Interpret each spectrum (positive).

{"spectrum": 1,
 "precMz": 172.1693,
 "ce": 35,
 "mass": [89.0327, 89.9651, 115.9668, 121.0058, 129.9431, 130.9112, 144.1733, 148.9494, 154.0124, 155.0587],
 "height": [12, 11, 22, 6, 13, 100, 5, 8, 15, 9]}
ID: Tentative composition C10H22NO+. A better scan would help confirm this. Some main peaks are unassigned, so the spectrum may be mixed. RT = 2478 s

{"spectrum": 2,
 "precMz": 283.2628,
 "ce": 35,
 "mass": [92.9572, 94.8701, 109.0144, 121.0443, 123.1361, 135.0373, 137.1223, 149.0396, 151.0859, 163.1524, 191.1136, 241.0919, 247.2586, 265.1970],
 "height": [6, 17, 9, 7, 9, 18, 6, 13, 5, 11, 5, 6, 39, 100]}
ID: Tentative composition C18H35O2+. Some main peaks are unassigned, so the spectrum may be mixed. RT = 2347 s

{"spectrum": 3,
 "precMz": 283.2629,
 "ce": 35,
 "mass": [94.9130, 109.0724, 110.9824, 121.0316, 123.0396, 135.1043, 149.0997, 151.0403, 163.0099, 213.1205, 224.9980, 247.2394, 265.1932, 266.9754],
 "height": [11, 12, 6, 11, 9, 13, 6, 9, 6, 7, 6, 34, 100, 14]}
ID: Tentative composition C18H35O2+. Some main peaks are unassigned, so the spectrum may be mixed. RT = 2481 s

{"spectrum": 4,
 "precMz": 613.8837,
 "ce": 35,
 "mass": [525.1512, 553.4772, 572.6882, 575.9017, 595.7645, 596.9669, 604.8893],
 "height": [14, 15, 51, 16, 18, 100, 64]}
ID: Likely inorganic or metal-containing ion. The spectrum may be mixed. RT = 2549 s

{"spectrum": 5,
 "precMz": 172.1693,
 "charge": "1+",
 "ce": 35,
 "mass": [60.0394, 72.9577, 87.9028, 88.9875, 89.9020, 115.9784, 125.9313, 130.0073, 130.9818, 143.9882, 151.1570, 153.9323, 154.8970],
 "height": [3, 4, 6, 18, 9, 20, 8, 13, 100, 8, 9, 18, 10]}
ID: Tentative composition C10H22NO+. Some main peaks are unassigned, so the spectrum may be mixed. RT = 2457 s

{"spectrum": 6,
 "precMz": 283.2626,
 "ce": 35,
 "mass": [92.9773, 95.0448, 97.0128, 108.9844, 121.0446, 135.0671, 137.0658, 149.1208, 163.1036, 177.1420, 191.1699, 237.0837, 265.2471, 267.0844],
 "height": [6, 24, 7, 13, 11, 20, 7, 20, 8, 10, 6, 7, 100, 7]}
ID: Tentative composition C18H35O2+. Some main peaks are unassigned, so the spectrum may be mixed. RT = 2450 s

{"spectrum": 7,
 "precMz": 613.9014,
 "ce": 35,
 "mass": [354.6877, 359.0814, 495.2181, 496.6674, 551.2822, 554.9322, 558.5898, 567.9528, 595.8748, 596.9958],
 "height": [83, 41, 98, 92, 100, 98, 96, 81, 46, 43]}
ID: Likely inorganic or metal-containing ion. The spectrum may be mixed. RT = 2445 s

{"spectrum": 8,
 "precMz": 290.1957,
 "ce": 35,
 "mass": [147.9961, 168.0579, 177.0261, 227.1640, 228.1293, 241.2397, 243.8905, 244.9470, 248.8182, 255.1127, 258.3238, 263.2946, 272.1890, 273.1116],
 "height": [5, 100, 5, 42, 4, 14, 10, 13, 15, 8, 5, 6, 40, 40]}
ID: Tentative composition C14H28NO5+. Some main peaks are unassigned, so the spectrum may be mixed. RT = 2465 s

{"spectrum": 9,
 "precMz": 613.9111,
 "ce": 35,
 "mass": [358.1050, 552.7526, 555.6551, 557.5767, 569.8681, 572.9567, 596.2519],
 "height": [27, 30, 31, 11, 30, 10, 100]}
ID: Likely inorganic or metal-containing ion. The spectrum may be mixed. RT = 2382 s

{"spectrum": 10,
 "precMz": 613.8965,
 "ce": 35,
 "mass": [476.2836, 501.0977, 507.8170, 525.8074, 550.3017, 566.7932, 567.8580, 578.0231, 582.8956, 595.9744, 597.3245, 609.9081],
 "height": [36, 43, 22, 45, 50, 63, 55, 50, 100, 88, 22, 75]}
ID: Likely inorganic or metal-containing ion. The spectrum may be mixed. RT = 2386 s

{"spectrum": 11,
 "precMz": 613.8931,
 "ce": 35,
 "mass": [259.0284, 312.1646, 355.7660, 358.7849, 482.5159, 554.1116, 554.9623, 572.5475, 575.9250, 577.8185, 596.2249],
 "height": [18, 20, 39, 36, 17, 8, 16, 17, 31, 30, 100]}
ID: Likely inorganic or metal-containing ion. RT = 2565 s

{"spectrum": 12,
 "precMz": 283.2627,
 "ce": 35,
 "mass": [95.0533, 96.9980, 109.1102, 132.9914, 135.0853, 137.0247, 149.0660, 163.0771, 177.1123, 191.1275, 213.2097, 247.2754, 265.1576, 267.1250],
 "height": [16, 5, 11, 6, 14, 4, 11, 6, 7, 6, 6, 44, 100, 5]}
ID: Ion formula C18H35O2+; adduct and structure open. A better scan would help confirm this. Some main peaks are unassigned, so the spectrum may be mixed. RT = 2200 s

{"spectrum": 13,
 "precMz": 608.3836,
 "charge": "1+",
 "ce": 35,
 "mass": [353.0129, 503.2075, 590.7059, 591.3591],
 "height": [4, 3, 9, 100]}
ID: Mass differences fit NH3 to 591.3591. Formula candidates: C30H60NO7P2+, score 0.54. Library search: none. RT = 2559 s

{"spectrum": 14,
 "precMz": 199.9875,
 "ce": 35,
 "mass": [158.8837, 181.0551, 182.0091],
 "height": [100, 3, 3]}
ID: Likely inorganic or metal-containing ion. A better scan would help confirm this. RT = 2393 s

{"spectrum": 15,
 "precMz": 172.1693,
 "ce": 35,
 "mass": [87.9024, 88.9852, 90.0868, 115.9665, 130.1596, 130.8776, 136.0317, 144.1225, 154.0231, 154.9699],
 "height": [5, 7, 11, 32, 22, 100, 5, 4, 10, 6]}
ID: Tentative composition C10H22NO+. A better scan would help confirm this. Some main peaks are unassigned, so the spectrum may be mixed. RT = 2534 s

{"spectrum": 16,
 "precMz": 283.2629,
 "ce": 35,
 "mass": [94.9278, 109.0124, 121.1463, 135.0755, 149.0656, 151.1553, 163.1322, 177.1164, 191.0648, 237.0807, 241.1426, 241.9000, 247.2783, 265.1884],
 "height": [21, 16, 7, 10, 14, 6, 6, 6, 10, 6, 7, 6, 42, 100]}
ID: Tentative composition C18H35O2+. Some main peaks are unassigned, so the spectrum may be mixed. RT = 2226 s

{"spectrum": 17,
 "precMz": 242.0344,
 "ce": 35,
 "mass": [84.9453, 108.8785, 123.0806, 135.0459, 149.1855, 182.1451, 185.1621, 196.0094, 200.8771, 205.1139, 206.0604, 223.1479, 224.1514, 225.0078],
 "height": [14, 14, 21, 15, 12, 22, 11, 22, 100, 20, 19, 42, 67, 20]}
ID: Mass differences fit NH3 to 225.0078. No confident formula. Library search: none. RT = 2542 s

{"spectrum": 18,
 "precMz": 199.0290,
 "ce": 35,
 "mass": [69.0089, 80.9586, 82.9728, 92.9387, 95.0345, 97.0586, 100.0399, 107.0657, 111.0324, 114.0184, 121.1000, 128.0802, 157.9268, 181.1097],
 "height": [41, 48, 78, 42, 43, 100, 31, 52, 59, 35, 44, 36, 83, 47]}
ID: No confident formula. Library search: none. The spectrum may be mixed. RT = 2215 s

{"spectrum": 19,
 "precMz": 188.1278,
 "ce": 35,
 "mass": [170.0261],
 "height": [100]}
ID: Tentative composition C9H18NO3+. A better scan would help confirm this. Some main peaks are unassigned, so the spectrum may be mixed. The spectrum may be mixed. RT = 2566 s

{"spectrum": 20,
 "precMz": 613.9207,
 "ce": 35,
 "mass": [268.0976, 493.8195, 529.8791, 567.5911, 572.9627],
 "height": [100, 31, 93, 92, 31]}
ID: Likely inorganic or metal-containing ion. RT = 2203 s

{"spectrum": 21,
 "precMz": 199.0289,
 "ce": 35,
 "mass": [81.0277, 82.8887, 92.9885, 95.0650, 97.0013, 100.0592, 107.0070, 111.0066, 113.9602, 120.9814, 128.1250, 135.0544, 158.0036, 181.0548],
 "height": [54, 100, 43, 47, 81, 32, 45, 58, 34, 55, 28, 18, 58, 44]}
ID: Mass differences fit C6H6 to 120.9814. No confident formula. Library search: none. The spectrum may be mixed. RT = 2553 s

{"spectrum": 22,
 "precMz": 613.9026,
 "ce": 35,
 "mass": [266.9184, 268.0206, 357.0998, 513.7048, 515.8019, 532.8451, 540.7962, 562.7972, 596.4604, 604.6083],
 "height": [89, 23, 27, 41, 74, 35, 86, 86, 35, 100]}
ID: Likely inorganic or metal-containing ion. RT = 2183 s

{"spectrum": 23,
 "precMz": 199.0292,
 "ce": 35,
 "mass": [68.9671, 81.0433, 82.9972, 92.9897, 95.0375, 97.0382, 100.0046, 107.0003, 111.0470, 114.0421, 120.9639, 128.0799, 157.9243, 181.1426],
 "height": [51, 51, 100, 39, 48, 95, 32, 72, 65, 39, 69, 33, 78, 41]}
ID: No confident formula. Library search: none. RT = 2348 s

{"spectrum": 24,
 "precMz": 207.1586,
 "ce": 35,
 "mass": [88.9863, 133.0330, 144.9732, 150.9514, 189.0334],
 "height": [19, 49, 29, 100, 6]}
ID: Tentative composition C10H23O4+. A better scan would help confirm this. Some main peaks are unassigned, so the spectrum may be mixed. RT = 2535 s

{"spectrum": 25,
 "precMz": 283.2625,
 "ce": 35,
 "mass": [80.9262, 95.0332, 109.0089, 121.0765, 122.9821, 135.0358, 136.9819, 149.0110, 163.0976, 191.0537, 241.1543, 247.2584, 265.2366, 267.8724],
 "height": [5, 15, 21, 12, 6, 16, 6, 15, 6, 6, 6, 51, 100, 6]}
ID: Tentative composition C18H35O2+. A better scan would help confirm this. Some main peaks are unassigned, so the spectrum may be mixed. RT = 2273 s

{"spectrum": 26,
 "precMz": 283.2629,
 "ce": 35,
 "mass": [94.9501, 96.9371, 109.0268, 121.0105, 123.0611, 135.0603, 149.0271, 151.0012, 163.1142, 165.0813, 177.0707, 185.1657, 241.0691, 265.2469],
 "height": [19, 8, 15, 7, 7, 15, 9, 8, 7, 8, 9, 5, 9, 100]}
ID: Tentative composition C18H35O2+. Some main peaks are unassigned, so the spectrum may be mixed. RT = 2297 s

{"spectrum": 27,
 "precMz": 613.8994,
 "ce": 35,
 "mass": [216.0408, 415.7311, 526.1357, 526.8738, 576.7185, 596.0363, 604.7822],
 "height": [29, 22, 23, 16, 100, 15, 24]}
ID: Likely inorganic or metal-containing ion. The spectrum may be mixed. RT = 2306 s

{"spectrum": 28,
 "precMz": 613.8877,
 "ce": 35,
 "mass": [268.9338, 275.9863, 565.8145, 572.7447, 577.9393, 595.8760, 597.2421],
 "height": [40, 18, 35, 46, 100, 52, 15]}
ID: Likely inorganic or metal-containing ion. RT = 2308 s

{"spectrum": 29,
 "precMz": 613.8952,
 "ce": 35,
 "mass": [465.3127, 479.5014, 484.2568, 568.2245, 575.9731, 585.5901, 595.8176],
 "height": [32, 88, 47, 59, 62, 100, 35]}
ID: Likely inorganic or metal-containing ion. The spectrum may be mixed. RT = 2438 s

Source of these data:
MS platform: LTQ-FT (Thermo Fisher Scientific)
Sample: blank injection
Title: LC-MS analysis of parsley
